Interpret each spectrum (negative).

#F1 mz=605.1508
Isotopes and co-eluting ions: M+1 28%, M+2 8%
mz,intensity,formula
269.0257,100,
311.0488,4,
443.3153,6,
455.1555,3,
473.1253,31,C27H21O8-
545.1517,33,
563.1434,74,
Call: Best ion formula, uncertain: C28H29O15-. This scan alone may not settle the call. Estimated probability 0.70. RT = 4289 s Energy setting: 35.

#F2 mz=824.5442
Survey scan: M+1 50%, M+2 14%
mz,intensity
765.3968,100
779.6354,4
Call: Best ion formula, uncertain: C45H79NO10P-. Much of the strong signal is not assigned to this ion. RT = 4289 s Energy setting: 35.

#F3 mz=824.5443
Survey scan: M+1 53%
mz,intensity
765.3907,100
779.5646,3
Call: Best ion formula, uncertain: C45H79NO10P-. Much of the strong signal is not assigned to this ion. RT = 4296 s Energy setting: 35.

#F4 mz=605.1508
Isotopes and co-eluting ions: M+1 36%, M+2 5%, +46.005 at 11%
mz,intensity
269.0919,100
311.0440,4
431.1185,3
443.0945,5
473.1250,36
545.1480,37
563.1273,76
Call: Best ion formula, uncertain: C28H29O15-. This scan alone may not settle the call. Much of the strong signal is not assigned to this ion. RT = 4301 s Energy setting: 35.

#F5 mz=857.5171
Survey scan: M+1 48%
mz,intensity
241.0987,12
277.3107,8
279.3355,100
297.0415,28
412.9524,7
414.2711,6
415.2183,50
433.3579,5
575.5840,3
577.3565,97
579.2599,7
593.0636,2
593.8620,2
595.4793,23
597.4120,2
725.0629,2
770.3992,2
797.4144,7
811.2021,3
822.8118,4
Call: Best ion formula, uncertain: C45H78O13P-. RT = 4302 s Energy setting: 35.

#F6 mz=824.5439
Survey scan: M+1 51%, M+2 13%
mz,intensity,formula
764.4636,100,C42H69O10P-•
Call: Tentatively the lipid PE 38:5 (C43H76NO8P, [M+CH3COO]-). This scan alone may not settle the call. Estimated probability 0.67. RT = 4305 s Energy setting: 35.

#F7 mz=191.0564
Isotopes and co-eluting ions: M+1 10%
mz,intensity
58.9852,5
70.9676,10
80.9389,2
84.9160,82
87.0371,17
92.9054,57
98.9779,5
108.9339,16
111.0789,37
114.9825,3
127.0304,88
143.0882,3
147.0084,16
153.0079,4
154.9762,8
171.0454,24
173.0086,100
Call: Best ion formula, uncertain: C7H11O6-. This scan alone may not settle the call. Much of the strong signal is not assigned to this ion. RT = 4310 s Energy setting: 35.

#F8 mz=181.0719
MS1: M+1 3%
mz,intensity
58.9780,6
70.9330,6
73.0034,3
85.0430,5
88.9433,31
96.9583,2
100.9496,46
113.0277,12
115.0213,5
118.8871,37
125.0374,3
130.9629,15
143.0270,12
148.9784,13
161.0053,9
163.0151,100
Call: Best ion formula, uncertain: C6H13O6-. Much of the strong signal is not assigned to this ion. RT = 4315 s Energy setting: 35.

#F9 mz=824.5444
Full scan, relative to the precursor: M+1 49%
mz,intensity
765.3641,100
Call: Best ion formula, uncertain: C45H79NO10P-. Much of the strong signal is not assigned to this ion. RT = 4319 s Energy setting: 35.

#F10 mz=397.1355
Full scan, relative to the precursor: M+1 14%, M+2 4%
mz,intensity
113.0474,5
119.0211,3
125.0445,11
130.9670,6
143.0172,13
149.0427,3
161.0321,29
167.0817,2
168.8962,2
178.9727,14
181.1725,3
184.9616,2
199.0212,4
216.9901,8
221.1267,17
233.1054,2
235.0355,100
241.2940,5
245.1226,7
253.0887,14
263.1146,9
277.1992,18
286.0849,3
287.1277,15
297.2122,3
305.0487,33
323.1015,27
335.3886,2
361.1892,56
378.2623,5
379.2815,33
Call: Best ion formula, uncertain: C15H25O12-. This scan alone may not settle the call. Much of the strong signal is not assigned to this ion. RT = 4329 s Energy setting: 35.

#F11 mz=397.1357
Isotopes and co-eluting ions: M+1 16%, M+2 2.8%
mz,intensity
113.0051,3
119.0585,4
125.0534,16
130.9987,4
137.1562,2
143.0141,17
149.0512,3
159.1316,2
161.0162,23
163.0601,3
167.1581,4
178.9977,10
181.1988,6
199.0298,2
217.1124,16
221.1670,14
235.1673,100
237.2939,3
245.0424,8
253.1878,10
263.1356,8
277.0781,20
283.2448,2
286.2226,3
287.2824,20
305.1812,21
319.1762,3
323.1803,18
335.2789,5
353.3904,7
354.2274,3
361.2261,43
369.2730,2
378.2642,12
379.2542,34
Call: Best ion formula, uncertain: C15H25O12-. This scan alone may not settle the call. Much of the strong signal is not assigned to this ion. RT = 4334 s Energy setting: 35.

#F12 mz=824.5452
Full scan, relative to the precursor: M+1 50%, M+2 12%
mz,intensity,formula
728.1819,3,
764.4849,100,C42H71NO9P- (C3H8O lost)
Call: C45H79NO10P-; most likely C44H78NO8P as [M+HCOO]-. No structure assigned. Estimated probability 0.72. RT = 4335 s Energy setting: 35.

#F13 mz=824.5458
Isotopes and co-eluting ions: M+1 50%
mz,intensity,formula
764.4225,7,
765.5450,100,C44H78O8P- (CHNO2 lost)
779.8728,5,
Call: Best ion formula, uncertain: C45H79NO10P-. This scan alone may not settle the call. Estimated probability 0.82. RT = 4339 s Energy setting: 35.

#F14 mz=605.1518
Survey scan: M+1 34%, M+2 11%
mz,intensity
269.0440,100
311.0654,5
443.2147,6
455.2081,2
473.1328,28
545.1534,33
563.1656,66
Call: Best ion formula, uncertain: C28H29O15-. This scan alone may not settle the call. RT = 4339 s Energy setting: 35.

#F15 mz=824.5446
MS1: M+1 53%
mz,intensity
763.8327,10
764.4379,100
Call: Best ion formula, uncertain: C45H79NO10P-. Much of the strong signal is not assigned to this ion. RT = 4343 s Energy setting: 35.

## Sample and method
Listed for the study as a whole: Petroselinum crispum, blank sample
Instrument: LTQ-FT (Thermo Fisher Scientific)
Sample metadata: cultivar: Paramount; organism: Petroselinum crispum; tissue: shoot; treatment: greenhouse grown, 34S labeled
Project: LC-MS analysis of parsley
Accession: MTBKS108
